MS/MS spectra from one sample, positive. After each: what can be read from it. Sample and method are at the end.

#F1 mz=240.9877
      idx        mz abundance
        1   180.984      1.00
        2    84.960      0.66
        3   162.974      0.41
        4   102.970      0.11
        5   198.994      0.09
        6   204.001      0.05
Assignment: Reads as inorganic or metal-containing ion. A better scan would help confirm this. It comes off at 20 s.

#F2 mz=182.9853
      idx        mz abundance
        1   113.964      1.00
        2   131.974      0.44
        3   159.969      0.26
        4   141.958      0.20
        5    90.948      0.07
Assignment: Reads as inorganic or metal-containing ion. It comes off at 20 s.

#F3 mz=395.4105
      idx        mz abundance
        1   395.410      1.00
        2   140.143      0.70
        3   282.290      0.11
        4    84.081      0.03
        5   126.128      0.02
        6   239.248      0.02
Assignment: [M+H]+ of C24H50N4, probably HALS: 61260-55-7, CC1(C)CC(NCCCCCCNC2CC(C)(C)NC(C)(C)C2)CC(C)(C)N1. It comes off at 30 s.
Structure candidates for C24H50N4 [M+H]+, most likely first: 74% HALS: 61260-55-7, CC1(C)CC(NCCCCCCNC2CC(C)(C)NC(C)(C)C2)CC(C)(C)N1 | 5% CC1NC(C)(C)CC(NCCCCCCNC2CC(C)(C)NC(C)C2C)C1C | 21% other
Peaks: 395.410 = C24H51N4+ precursor | 282.290 = C17H36N3+ | 140.143 = C9H18N+ (*C1CC(C)(C)NC(C)(C)C1) | 84.081 = C5H10N+ tetrahydropyridinium (piperidine type)

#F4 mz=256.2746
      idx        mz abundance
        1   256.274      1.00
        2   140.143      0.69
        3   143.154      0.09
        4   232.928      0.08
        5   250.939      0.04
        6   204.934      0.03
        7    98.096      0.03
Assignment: Likely formula C15H33N3 ([M+H]+, ion C15H34N3+). A better scan would help confirm this. It comes off at 30 s.
Peaks: 256.274 = C15H34N3+ precursor | 143.154 = C8H19N2+ | 140.143 = C9H18N+ | 98.096 = C6H12N+

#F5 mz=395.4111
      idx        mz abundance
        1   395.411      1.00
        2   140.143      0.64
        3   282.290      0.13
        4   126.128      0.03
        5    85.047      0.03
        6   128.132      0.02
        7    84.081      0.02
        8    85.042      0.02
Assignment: [M+H]+ of C24H50N4, probably HALS: 61260-55-7, CC1(C)CC(NCCCCCCNC2CC(C)(C)NC(C)(C)C2)CC(C)(C)N1. It comes off at 66 s.
Structure candidates for C24H50N4 [M+H]+, most likely first: 73% HALS: 61260-55-7, CC1(C)CC(NCCCCCCNC2CC(C)(C)NC(C)(C)C2)CC(C)(C)N1 | 5% CC1NC(C)(C)CC(NCCCCCCNC2CC(C)(C)NC(C)C2C)C1C | 22% other
Peaks: 395.411 = C24H51N4+ precursor | 282.290 = C17H36N3+ | 140.143 = C9H18N+ (*C1CC(C)(C)NC(C)(C)C1) | 126.128 = C8H16N+

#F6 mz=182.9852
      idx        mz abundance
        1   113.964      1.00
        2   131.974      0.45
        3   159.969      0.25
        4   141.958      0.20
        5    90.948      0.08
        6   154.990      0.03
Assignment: Reads as inorganic or metal-containing ion. It comes off at 77 s.

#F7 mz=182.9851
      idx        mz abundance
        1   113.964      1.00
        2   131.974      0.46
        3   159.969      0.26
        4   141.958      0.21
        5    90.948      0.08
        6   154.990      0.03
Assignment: Reads as inorganic or metal-containing ion. It comes off at 118 s.

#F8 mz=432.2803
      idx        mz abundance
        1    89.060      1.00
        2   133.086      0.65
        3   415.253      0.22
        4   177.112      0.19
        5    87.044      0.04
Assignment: [M+NH4]+ of C18H38O10, probably Nonaethylene glycol, OCCOCCOCCOCCOCCOCCOCCOCCOCCO. Class: Organooxygen compounds. It comes off at 142 s.
Structure candidates for C18H38O10 [M+NH4]+, most likely first: 88% Nonaethylene glycol, OCCOCCOCCOCCOCCOCCOCCOCCOCCO | 12% other
Peaks: 415.253 = C18H39O10+ | 177.112 = C8H17O4+ (*CCOCCOCCOCCO) | 133.086 = C6H13O3+ (*CCOCCOCCO) | 89.060 = C4H9O2+ (*CCOCCO) | 87.044 = C4H7O2+

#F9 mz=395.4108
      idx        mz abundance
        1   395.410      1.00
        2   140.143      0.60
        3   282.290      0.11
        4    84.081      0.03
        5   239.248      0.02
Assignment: [M+H]+ of C24H50N4, probably HALS: 61260-55-7, CC1(C)CC(NCCCCCCNC2CC(C)(C)NC(C)(C)C2)CC(C)(C)N1. It comes off at 149 s.
Structure candidates for C24H50N4 [M+H]+, most likely first: 74% HALS: 61260-55-7, CC1(C)CC(NCCCCCCNC2CC(C)(C)NC(C)(C)C2)CC(C)(C)N1 | 5% CC1NC(C)(C)CC(NCCCCCCNC2CC(C)(C)NC(C)C2C)C1C | 21% other
Peaks: 395.410 = C24H51N4+ precursor | 282.290 = C17H36N3+ | 140.143 = C9H18N+ (*C1CC(C)(C)NC(C)(C)C1) | 84.081 = C5H10N+ tetrahydropyridinium (piperidine type)

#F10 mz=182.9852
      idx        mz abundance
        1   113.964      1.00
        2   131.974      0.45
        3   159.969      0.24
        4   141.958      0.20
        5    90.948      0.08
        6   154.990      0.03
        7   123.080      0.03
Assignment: Reads as inorganic or metal-containing ion. It comes off at 150 s.

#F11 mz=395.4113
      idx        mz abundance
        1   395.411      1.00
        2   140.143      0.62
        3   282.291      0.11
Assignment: [M+H]+ of C24H50N4, probably HALS: 61260-55-7, CC1(C)CC(NCCCCCCNC2CC(C)(C)NC(C)(C)C2)CC(C)(C)N1. It comes off at 169 s.
Structure candidates for C24H50N4 [M+H]+, most likely first: 74% HALS: 61260-55-7, CC1(C)CC(NCCCCCCNC2CC(C)(C)NC(C)(C)C2)CC(C)(C)N1 | 5% CC1NC(C)(C)CC(NCCCCCCNC2CC(C)(C)NC(C)C2C)C1C | 21% other
Peaks: 395.411 = C24H51N4+ precursor | 282.291 = C17H36N3+ | 140.143 = C9H18N+ (*C1CC(C)(C)NC(C)(C)C1)

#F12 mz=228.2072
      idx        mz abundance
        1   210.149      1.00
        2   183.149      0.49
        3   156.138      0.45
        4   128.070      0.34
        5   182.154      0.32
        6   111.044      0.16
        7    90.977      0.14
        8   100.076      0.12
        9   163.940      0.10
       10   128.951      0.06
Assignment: Tentative composition C12H26N3O+. A better scan would help confirm this. It comes off at 180 s.

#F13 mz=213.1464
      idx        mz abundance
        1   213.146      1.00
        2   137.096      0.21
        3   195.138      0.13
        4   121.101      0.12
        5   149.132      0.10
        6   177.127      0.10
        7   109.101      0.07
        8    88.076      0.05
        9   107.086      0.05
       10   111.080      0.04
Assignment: No formula scored well. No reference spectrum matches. It comes off at 204 s.

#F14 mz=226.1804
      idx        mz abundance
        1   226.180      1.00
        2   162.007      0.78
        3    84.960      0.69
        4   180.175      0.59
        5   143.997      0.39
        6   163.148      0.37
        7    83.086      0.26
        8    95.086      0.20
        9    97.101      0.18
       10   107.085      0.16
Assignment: Tentative composition C13H24NO2+. It comes off at 216 s.

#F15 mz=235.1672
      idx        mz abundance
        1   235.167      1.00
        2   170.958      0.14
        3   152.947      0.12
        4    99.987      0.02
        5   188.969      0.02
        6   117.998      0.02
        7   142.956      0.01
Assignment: Reads as inorganic or metal-containing ion. A better scan would help confirm this. It comes off at 228 s.

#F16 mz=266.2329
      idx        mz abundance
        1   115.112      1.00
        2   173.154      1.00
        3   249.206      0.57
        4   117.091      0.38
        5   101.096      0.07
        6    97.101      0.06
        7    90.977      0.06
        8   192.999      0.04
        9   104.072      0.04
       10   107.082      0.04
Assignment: [M+NH4]+ of C13H28O4, probably Tri(propylene glycol) butyl ether, CCCCOCC(C)OCC(C)OCC(C)O. Class: Organooxygen compounds. It comes off at 229 s.
Structure candidates for C13H28O4 [M+NH4]+, most likely first: 71% Tri(propylene glycol) butyl ether, CCCCOCC(C)OCC(C)OCC(C)O | 8% 3-[3-(3-butoxypropoxy)propoxy]propan-1-ol, CCCCOCCCOCCCOCCCO | 21% other
Peaks: 249.206 = C13H29O4+ | 173.154 = C10H21O2+ (*C(C)COC(C)COCCCC) | 117.091 = C6H13O2+ (*CC(C)OCC(C)O) | 115.112 = C7H15O+ (*C(C)COCCCC) | 101.096 = C6H13O+ | 97.101 = C7H13+

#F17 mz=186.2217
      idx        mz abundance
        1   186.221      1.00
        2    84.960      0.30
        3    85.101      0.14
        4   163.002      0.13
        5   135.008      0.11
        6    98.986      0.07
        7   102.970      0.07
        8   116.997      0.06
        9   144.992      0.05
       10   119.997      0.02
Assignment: Ion formula C12H28N+; adduct and structure open. It comes off at 243 s.

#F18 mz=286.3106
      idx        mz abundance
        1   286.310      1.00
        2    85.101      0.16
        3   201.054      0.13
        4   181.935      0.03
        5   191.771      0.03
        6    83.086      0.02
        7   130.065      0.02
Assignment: Tentative composition C18H40NO+. It comes off at 258 s.

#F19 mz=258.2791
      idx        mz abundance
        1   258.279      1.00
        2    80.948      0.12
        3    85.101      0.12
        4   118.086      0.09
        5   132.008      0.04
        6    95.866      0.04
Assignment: Tentative composition C16H36NO+. It comes off at 265 s.

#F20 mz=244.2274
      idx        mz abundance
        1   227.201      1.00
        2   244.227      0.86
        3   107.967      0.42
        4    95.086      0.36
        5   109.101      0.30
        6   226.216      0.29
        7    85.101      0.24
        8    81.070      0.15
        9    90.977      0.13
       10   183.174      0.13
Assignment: Tentatively N-lauroylethanolamine, CCCCCCCCCCCC(=O)NCCO or a related isomer (C14H29NO2, [M+H]+). Class: Organonitrogen compounds. It comes off at 270 s.
Peaks: 244.227 = C14H30NO2+ precursor | 227.201 = C14H27O2+ | 226.216 = C14H28NO+ | 183.174 = C12H23O+ | 109.101 = C8H13+ | 95.086 = C7H11+ | 85.101 = C6H13+ | 81.070 = C6H9+

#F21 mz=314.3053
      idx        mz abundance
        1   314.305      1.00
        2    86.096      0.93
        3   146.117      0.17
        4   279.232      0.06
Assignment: Tentative composition C19H40NO2+. It comes off at 297 s.
Structure candidates for C19H39NO2 [M+H]+, most likely first: 25% dodecyl 3-(diethylamino)propanoate, CCCCCCCCCCCCOC(=O)CCN(CC)CC | 75% other
Peaks: 314.305 = C19H40NO2+ precursor | 146.117 = C7H16NO2+ | 86.096 = C5H12N+

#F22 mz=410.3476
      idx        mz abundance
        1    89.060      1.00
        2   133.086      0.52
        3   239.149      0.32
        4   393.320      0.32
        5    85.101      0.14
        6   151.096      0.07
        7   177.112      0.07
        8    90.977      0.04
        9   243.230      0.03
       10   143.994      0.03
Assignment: Tentatively 2-[2-[2-[2-(2-undecoxyethoxy)ethoxy]ethoxy]ethoxy]ethanol, CCCCCCCCCCCOCCOCCOCCOCCOCCO or a related isomer (C21H44O6, [M+NH4]+). Class: Organooxygen compounds. It comes off at 322 s.
Structure candidates for C21H44O6 [M+NH4]+, most likely first: 66% 2-[2-[2-[2-(2-undecoxyethoxy)ethoxy]ethoxy]ethoxy]ethanol, CCCCCCCCCCCOCCOCCOCCOCCOCCO | 5% CC(C)CCCCCCCCOCCOCCOCCOCCOCCO | 29% other
Peaks: 393.320 = C21H45O6+ | 239.149 = C10H23O6+ | 151.096 = C6H15O4+ | 85.101 = C6H13+

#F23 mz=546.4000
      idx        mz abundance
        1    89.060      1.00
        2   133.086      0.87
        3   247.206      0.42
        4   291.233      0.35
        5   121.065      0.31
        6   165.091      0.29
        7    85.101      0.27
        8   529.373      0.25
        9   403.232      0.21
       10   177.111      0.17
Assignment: Tentatively CCCCCCCCCc1ccc(OCCOCCOCCOCCOCCOCCOCCO)cc1 or a related isomer (C29H52O8, [M+NH4]+). Class: Benzene and substituted derivatives. It comes off at 332 s.
Structure candidates for C29H52O8 [M+NH4]+, most likely first: 22% CCCCCCCCCc1ccc(OCCOCCOCCOCCOCCOCCOCCO)cc1 | 18% CCCCCCC(C)(C)c1ccc(OCCOCCOCCOCCOCCOCCOCCO)cc1 | 60% other
Peaks: 529.373 = C29H53O8+ | 403.232 = C20H35O8+ | 291.233 = C19H31O2+ | 247.206 = C17H27O+ | 165.091 = C10H13O2+ | 121.065 = C8H9O+ | 85.101 = C6H13+

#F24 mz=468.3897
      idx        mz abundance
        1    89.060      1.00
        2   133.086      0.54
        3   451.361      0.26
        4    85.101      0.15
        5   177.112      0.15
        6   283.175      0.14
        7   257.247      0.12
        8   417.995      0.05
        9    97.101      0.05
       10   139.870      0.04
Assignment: Likely formula C24H50O7 ([M+NH4]+, ion C24H54NO7+). Class: Organooxygen compounds. It comes off at 348 s.
Structure candidates for C24H50O7 [M+NH4]+, most likely first: 38% Hexaethylene glycol monododecyl ether, CCCCCCCCCCCCOCCOCCOCCOCCOCCOCCO | 5% CCCCCCCCCCC(C)OCCOCCOCCOCCOCCOCCO (in silico) | 57% other
Peaks: 451.361 = C24H51O7+ | 283.175 = C12H27O7+ | 257.247 = C16H33O2+ | 97.101 = C7H13+ | 85.101 = C6H13+

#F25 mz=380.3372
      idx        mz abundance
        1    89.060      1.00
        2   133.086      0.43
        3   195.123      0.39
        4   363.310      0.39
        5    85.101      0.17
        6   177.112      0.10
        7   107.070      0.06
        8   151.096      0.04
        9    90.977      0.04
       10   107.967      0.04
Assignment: Likely 3,6,9,12-Tetraoxatetracosan-1-ol, CCCCCCCCCCCCOCCOCCOCCOCCO or a close isomer (C20H42O5, [M+NH4]+). Class: Organooxygen compounds. It comes off at 351 s.
Structure candidates for C20H42O5 [M+NH4]+, most likely first: 83% 3,6,9,12-Tetraoxatetracosan-1-ol, CCCCCCCCCCCCOCCOCCOCCOCCO | 6% 2-[2-[2-[2-(3-methylundecoxy)ethoxy]ethoxy]ethoxy]ethanol, CCCCCCCCC(C)CCOCCOCCOCCOCCO | 11% other
Peaks: 363.310 = C20H43O5+ | 195.123 = C8H19O5+ | 151.096 = C6H15O4+ | 107.070 = C4H11O3+ | 85.101 = C6H13+

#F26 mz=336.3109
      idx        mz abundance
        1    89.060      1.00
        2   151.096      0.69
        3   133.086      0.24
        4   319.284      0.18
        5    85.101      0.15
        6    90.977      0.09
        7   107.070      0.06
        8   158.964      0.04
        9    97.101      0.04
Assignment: Likely Triethylene Glycol Monododecyl Ether, CCCCCCCCCCCCOCCOCCOCCO or a close isomer (C18H38O4, [M+NH4]+). Class: Organooxygen compounds. It comes off at 352 s.
Structure candidates for C18H38O4 [M+NH4]+, most likely first: 72% Triethylene Glycol Monododecyl Ether, CCCCCCCCCCCCOCCOCCOCCO | 6% 2-[2-[2-(10-methylundecoxy)ethoxy]ethoxy]ethanol, CC(C)CCCCCCCCCOCCOCCOCCO | 5% 2-[2-[2-(3-methylundecoxy)ethoxy]ethoxy]ethanol, CCCCCCCCC(C)CCOCCOCCOCCO | 4% 2-[2-[2-(9-methylundecoxy)ethoxy]ethoxy]ethanol, CCC(C)CCCCCCCCOCCOCCOCCO | 3% 2-[2-[2-(5-methylundecoxy)ethoxy]ethoxy]ethanol, CCCCCCC(C)CCCCOCCOCCOCCO | 10% other
Peaks: 319.284 = C18H39O4+ | 151.096 = C6H15O4+ | 107.070 = C4H11O3+ | 85.101 = C6H13+

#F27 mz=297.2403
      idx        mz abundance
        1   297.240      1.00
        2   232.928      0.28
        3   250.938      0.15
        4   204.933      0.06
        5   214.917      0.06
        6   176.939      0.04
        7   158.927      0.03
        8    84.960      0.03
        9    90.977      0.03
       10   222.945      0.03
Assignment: Reads as inorganic or metal-containing ion. It comes off at 354 s.

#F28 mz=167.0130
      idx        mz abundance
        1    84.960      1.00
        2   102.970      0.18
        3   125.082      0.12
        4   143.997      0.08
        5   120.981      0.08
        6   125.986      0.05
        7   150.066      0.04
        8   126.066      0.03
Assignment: Reads as inorganic or metal-containing ion. It comes off at 452 s.

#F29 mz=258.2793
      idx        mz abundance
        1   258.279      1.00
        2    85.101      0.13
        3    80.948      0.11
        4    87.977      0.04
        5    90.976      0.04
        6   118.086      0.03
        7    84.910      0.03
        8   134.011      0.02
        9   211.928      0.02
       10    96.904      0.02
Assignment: Ion formula C16H36NO+; adduct and structure open. A better scan would help confirm this. It comes off at 510 s.

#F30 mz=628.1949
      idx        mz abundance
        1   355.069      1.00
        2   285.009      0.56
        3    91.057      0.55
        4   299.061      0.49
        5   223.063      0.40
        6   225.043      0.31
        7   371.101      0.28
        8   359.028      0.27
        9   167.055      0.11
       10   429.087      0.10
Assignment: Reads as siloxane background ion. It comes off at 518 s.

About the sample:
Sample origin: Tunicata
Acquired on: Q Exactive
Preparation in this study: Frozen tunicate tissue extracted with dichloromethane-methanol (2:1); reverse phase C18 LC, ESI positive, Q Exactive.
Material: tunicate tissue
Method: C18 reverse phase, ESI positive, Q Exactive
Extract: dichloromethane-methanol (2:1)
Project: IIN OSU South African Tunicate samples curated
